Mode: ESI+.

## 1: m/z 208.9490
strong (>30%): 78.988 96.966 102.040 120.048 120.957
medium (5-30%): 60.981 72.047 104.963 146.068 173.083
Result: Unknown. Retention 6.2 min.

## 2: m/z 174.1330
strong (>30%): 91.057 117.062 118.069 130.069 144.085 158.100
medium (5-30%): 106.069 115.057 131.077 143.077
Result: Losses from the precursor: C5H8 to 106.069. Retention 5.7 min.

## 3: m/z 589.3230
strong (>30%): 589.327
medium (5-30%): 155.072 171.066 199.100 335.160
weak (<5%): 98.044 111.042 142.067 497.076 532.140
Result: Small ions: 155.072 C8H11O3+. Retention 6.1 min.

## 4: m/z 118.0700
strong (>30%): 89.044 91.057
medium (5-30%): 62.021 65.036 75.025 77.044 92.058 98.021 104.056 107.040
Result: Ion formula probably C5H12NS+. A better scan would help confirm this. Retention 5.8 min.

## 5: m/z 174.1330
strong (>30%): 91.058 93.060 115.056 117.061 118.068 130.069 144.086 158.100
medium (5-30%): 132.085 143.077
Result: Losses from the precursor: C3H6 to 132.085. Retention 5.7 min.

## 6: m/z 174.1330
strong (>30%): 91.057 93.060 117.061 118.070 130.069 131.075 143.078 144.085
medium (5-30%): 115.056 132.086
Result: Losses from the precursor: C3H6 to 132.086, C4H8 to 118.070. Retention 5.8 min.

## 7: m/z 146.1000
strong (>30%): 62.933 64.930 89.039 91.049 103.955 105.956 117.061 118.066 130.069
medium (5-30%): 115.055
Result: No confident match or formula. Retention 5.7 min.

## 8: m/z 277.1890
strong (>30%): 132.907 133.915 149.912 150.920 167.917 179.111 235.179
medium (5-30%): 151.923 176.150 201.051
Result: Losses from the precursor: C2H2O to 235.179. Retention 6.1 min.

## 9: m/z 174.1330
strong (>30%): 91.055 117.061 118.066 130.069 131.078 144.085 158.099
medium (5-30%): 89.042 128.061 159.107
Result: Candidate ion formulas, none certain: C9H20NS+ (score 0.18, explains 36%). Retention 5.8 min.

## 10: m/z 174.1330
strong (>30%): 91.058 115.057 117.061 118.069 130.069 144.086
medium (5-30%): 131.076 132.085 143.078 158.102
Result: Losses from the precursor: C3H6 to 132.085, C4H8 to 118.069. Candidate ion formulas, none certain: C9H20NS+ (score 0.49, explains 57%). Retention 5.6 min.

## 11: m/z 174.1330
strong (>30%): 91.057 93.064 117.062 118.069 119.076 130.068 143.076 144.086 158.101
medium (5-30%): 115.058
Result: Losses from the precursor: C4H8 to 118.069, C3H9N to 115.058. Retention 5.8 min.

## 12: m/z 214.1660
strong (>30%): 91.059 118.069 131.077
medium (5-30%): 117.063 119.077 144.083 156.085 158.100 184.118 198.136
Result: Unknown. Retention 5.8 min.

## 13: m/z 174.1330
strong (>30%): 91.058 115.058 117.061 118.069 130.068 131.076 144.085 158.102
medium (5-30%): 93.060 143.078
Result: Losses from the precursor: C4H8 to 118.069. Candidate ion formulas, none certain: C9H20NS+ (score 0.37, explains 44%). Retention 5.7 min.

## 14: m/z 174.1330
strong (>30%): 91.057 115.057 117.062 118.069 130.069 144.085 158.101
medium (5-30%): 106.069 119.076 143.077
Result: Losses from the precursor: C4H8 to 118.069. Retention 5.7 min.

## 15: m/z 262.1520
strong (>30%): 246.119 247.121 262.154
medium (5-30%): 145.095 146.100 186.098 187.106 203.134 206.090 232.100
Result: Losses from the precursor: C4H8 to 206.090. Retention 6.1 min.

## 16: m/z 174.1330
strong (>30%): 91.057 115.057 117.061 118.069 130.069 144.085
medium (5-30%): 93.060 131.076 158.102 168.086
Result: No confident match or formula. Retention 5.7 min.

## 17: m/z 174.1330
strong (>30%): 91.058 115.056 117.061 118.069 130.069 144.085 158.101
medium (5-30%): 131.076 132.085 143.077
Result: Losses from the precursor: C3H6 to 132.085, C4H8 to 118.069. Candidate ion formulas, none certain: C9H20NS+ (score 0.43, explains 59%). Retention 5.7 min.

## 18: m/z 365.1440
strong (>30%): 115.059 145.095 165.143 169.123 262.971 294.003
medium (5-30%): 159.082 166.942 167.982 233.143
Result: Small ions: 169.123 C10H17O2+. Retention 6.2 min.

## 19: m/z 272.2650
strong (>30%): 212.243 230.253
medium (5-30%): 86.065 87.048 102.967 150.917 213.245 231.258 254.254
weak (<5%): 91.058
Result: Losses from the precursor: C2H2O to 230.253, C2H4O2 to 212.243. Retention 5.6 min.

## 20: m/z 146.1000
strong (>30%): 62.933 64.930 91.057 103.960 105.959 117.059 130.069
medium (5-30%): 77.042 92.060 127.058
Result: No confident match or formula. Retention 5.8 min.

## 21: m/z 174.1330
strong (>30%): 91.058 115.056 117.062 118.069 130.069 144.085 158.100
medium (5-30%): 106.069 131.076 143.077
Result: Losses from the precursor: C4H8 to 118.069, C5H8 to 106.069. Candidate ion formulas, none certain: C9H20NS+ (score 0.44, explains 60%). Retention 5.7 min.

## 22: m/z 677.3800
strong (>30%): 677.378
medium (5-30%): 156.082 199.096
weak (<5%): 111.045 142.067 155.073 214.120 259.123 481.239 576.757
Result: Small ions: 156.082 C11H10N+, 142.067 C10H8N+, 111.045 C6H7O2+. Retention 6.0 min.

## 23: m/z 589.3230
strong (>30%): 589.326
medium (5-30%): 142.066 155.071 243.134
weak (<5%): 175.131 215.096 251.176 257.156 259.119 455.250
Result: Small ions: 155.071 C8H11O3+, 142.066 C10H8N+. Retention 6.1 min.

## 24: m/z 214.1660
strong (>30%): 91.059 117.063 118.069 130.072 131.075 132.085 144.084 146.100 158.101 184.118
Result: No annotation. Retention 5.8 min.

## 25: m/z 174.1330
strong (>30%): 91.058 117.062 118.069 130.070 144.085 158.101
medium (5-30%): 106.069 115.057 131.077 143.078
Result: Losses from the precursor: C4H8 to 118.069, C5H8 to 106.069. Candidate ion formulas, none certain: C9H20NS+ (score 0.32, explains 55%). Retention 5.8 min.

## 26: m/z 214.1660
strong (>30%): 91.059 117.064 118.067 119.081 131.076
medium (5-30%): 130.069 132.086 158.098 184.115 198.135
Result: Unassigned. Retention 5.8 min.

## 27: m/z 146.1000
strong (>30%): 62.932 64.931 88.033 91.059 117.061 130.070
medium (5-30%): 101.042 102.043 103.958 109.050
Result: Losses from the precursor: C2H7N to 101.042. Retention 5.7 min.

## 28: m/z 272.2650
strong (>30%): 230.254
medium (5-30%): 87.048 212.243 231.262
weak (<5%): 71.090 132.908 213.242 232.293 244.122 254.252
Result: Losses from the precursor: C2H2O to 230.254, C2H4O2 to 212.243. Retention 5.6 min.

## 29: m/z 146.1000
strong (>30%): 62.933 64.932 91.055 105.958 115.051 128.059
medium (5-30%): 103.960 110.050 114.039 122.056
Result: Unknown. Retention 5.6 min.

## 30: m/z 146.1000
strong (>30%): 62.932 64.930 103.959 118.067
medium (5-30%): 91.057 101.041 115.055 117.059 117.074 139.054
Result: Losses from the precursor: C2H7N to 101.041. Retention 5.6 min.

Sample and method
Organism: Rhizoctonia solani
Acquired on: Xevo G2 Q-Tof
Preparation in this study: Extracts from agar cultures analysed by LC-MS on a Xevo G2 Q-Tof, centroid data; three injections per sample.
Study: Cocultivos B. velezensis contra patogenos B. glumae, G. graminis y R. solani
Tags: coculture
